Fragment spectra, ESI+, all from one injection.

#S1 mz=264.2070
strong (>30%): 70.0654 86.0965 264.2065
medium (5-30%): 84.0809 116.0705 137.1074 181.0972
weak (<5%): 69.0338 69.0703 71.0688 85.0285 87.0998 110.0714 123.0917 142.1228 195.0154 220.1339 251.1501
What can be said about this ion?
Best ion formula, uncertain: C15H26N3O+. This ion alone may not settle the call. Estimated probability 0.57. It comes off at 1.1 min.
Assigned peaks: 264.2065: C15H26N3O+ (precursor); 142.1228: C8H16NO+ (loss of C7H10N2); 137.1074: C8H13N2+ (loss of C7H13NO); 123.0917: C7H11N2+ (loss of C8H15NO); 110.0714: C5H8N3+ (loss of C10H18O); 86.0965: C5H12N+ (loss of C10H14N2O); 84.0809: C5H10N+ (loss of C10H16N2O); 70.0654: C4H8N+ (loss of C11H18N2O); 69.0703: C5H9+ (loss of C10H17N3O); 69.0338: C4H5O+ (loss of C11H21N3)

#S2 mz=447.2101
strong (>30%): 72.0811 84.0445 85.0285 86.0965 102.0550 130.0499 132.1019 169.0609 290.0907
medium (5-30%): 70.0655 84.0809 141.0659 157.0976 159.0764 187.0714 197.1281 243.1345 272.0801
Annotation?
Ion C18H31N4O9+, likely [M+H]+ of C18H30N4O9; structure open. Estimated probability 0.88. It comes off at 1.1 min.
Assigned peaks: 243.1345: C11H19N2O4+; 197.1281: C10H17N2O2+; 187.0714: C7H11N2O4+; 169.0609: C7H9N2O3+; 159.0764: C6H11N2O3+; 157.0976: C7H13N2O2+; 141.0659: C6H9N2O2+; 132.1019: C6H14NO2+; 130.0499: C5H8NO3+; 102.0550: C4H8NO2+; 86.0965: C5H12N+; 85.0285: C4H5O2+; 84.0809: C5H10N+; 84.0445: C4H6NO+; 72.0811: C4H10N+; 70.0655: C4H8N+

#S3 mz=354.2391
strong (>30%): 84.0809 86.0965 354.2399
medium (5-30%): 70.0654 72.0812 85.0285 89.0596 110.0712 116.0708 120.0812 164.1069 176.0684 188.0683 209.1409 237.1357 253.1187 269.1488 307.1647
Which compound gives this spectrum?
Candidate ion formulas, none certain: C18H32N3O4+ 0.11. By mass alone: 120.0812 C8H10N+, 116.0708 C5H10NO2+, 110.0712 C5H8N3+, 89.0596 C4H9O2+, 86.0965 C5H12N+, 85.0285 C4H5O2+, 84.0809 C5H10N+, 72.0812 C4H10N+, 70.0654 C4H8N+. Possible markers: 110.0712 (histidine immonium), 86.0965 (leucine or isoleucine immonium), 84.0809 (lysine or pipecolate immonium). It comes off at 1.1 min.

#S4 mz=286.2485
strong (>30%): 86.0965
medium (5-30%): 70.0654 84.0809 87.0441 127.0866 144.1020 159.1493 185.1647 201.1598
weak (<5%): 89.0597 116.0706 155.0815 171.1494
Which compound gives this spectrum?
Candidate ion formulas, none certain: C15H32N3O2+ 0.28. By mass alone: 159.1493 C8H19N2O+, 144.1020 C7H14NO2+, 127.0866 C6H11N2O+, 87.0441 C4H7O2+, 86.0965 C5H12N+, 84.0809 C5H10N+, 70.0654 C4H8N+. Possible markers: 86.0965 (leucine or isoleucine immonium). It comes off at 1.1 min.

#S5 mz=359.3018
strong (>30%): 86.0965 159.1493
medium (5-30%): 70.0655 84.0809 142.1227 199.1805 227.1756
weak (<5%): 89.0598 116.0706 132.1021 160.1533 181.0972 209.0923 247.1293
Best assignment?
Candidate ion formulas, none certain: C18H39N4O3+ 0.15. By mass alone: 159.1493 C8H19N2O+, 142.1227 C8H16NO+, 86.0965 C5H12N+, 84.0809 C5H10N+, 70.0655 C4H8N+. Possible markers: 86.0965 (leucine or isoleucine immonium). It comes off at 1.1 min.

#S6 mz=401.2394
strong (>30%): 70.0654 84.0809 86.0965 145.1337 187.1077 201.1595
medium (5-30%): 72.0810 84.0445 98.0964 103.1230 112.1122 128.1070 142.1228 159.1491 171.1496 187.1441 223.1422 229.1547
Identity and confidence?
Ion C18H33N4O6+, likely [M+H]+ of C18H32N4O6; structure open. Estimated probability 0.75. It comes off at 1.1 min.
Candidates, with the chance of each: CCCNC(=O)C1OC1C(=O)NC(C(=O)N1CCCC1C(=O)O)C(C)CC as [M+NH4]+, p=0.06; CCC(C)C(NC(=O)C(NC(=O)C1CCCN1)C(C)O)C(=O)NC(C)C(=O)O as [M+H]+ (in silico), p=0.04; CC(C)CC(N)C(=O)NC(C(=O)N1CCCC1C(=O)NC(C)C(=O)O)C(C)O as [M+H]+ (in silico), p=0.03; CCC(C)C(NC(=O)C(N)C(C)O)C(=O)N1CCCC1C(=O)NC(C)C(=O)O as [M+H]+ (in silico), p=0.03; none of these, p=0.84
Assigned peaks: 229.1547: C11H21N2O3+ (loss of C7H12N2O3); 201.1595: C10H21N2O2+; 187.1441: C9H19N2O2+; 187.1077: C8H15N2O3+; 171.1496: C9H19N2O+; 159.1491: C8H19N2O+; 145.1337: C7H17N2O+; 142.1228: C8H16NO+; 128.1070: C7H14NO+; 112.1122: C7H14N+; 103.1230: C5H15N2+; 98.0964: C6H12N+; 86.0965: C5H12N+; 84.0809: C5H10N+; 84.0445: C4H6NO+; 72.0810: C4H10N+; 70.0654: C4H8N+

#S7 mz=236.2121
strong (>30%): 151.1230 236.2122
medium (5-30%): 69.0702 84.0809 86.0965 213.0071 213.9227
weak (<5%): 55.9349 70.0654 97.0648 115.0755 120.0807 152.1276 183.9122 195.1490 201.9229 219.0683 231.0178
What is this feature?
Best ion formula, uncertain: C14H26N3+. This spectrum alone may not be enough to confirm it. Estimated probability 0.83. It comes off at 1.1 min.
Assigned peaks: 236.2122: C14H26N3+ (precursor); 151.1230: C9H15N2+ (loss of C5H11N); 120.0807: C8H10N+ (loss of C6H16N2); 86.0965: C5H12N+ (loss of C9H14N2); 84.0809: C5H10N+ (loss of C9H16N2); 70.0654: C4H8N+ (loss of C10H18N2); 69.0702: C5H9+ (loss of C9H17N3)

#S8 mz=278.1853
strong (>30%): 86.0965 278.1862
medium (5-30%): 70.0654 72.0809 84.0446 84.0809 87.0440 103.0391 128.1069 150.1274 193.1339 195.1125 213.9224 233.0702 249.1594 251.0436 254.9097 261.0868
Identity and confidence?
Best ion formula, uncertain: C15H24N3O2+. Estimated probability 0.80. It comes off at 1.1 min.
Assigned peaks: 278.1862: C15H24N3O2+ (precursor); 249.1594: C14H21N2O2+ (loss of CH3N); 195.1125: C10H15N2O2+ (loss of C5H9N); 193.1339: C11H17N2O+ (loss of C4H7NO); 150.1274: C10H16N+ (loss of C5H8N2O2); 128.1069: C7H14NO+ (loss of C8H10N2O); 87.0440: C4H7O2+ (loss of C11H17N3); 86.0965: C5H12N+ (loss of C10H12N2O2); 84.0809: C5H10N+ (loss of C10H14N2O2); 84.0446: C4H6NO+ (loss of C11H18N2O); 72.0809: C4H10N+; 70.0654: C4H8N+

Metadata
Source: Homo sapiens
Acquired on: Q Exactive
Study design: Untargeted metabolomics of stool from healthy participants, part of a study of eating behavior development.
Extract: ethanol-water (9:1)
Clinical group: healthy
Method: C18 RP-UHPLC, Q Exactive, positive mode
Material: stool
Title: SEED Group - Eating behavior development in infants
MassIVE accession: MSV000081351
